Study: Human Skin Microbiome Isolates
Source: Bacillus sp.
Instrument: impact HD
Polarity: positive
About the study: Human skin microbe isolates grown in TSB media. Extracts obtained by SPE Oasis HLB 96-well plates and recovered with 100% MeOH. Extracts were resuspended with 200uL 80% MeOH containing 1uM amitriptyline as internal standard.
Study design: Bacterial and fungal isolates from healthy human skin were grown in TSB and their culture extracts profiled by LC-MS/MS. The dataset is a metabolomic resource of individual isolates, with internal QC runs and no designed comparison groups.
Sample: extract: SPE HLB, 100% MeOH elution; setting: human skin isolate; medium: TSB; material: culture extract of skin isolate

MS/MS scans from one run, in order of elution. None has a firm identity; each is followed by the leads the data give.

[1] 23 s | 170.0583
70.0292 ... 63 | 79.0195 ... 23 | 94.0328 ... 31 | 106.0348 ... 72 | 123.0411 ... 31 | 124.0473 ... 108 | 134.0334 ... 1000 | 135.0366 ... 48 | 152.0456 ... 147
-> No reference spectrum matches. No confident formula. Fragments with one fitting formula: 70.0292 C3H4NO+.

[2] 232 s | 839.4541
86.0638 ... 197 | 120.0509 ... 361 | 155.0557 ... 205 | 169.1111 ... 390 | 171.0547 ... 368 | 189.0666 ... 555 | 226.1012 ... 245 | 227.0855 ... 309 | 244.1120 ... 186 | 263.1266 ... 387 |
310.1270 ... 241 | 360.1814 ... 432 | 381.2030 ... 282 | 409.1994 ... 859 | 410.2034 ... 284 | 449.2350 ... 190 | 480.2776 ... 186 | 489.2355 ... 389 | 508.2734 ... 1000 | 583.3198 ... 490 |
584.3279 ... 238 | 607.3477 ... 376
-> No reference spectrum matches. No confident formula.

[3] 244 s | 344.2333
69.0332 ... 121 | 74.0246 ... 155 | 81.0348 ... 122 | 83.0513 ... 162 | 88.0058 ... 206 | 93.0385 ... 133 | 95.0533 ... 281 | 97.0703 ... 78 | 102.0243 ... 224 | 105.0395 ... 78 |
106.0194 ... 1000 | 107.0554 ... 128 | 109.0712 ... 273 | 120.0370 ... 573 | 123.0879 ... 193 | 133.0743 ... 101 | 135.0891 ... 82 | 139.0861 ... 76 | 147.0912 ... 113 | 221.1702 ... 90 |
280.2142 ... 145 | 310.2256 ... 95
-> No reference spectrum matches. No confident formula. Fragments with one fitting formula: 147.0912 C9H11N2+, 139.0861 C7H11N2O+, 69.0332 C4H5O+.

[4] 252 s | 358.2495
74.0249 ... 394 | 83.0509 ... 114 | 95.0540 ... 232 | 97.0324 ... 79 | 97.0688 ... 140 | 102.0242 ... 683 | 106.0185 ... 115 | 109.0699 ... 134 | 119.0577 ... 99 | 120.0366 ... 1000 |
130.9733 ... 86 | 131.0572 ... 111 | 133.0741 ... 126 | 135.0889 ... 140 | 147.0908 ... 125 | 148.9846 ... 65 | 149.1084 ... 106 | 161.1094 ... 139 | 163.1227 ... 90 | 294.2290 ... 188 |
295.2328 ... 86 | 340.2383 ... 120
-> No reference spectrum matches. No confident formula. Precursor loses H2O to 340.2383. Fragments with one fitting formula: 163.1227 C10H15N2+.

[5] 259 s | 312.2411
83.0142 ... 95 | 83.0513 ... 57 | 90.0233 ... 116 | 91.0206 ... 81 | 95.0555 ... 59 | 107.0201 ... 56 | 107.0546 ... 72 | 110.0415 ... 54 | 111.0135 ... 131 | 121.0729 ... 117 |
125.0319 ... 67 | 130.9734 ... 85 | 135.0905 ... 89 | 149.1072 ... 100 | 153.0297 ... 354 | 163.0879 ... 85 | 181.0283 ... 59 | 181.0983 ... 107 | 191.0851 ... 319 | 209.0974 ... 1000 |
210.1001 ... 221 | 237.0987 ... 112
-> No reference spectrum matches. No confident formula. Fragments with one fitting formula: 149.1072 C9H13N2+.
